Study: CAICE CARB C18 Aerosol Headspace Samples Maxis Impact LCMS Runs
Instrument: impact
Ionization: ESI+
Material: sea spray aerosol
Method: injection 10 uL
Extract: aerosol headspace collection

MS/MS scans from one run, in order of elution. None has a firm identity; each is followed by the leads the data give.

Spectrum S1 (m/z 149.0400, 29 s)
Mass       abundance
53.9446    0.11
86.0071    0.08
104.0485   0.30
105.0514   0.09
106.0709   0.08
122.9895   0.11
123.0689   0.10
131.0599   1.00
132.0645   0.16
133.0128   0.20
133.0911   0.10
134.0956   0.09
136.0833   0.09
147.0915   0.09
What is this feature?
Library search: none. Formula: undetermined.

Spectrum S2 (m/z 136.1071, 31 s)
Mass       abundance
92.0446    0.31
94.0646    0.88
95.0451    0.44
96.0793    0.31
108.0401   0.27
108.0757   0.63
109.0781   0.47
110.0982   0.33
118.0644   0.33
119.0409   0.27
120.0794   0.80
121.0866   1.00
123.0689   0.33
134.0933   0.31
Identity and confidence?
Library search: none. Formula: undetermined. Mass differences fit C2H4 to 108.0757.

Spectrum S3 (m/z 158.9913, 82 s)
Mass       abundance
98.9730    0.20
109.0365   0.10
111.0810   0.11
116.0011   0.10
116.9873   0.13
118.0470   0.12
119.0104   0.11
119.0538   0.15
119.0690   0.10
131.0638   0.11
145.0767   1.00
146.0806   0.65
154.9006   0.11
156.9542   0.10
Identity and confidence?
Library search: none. Formula: undetermined.
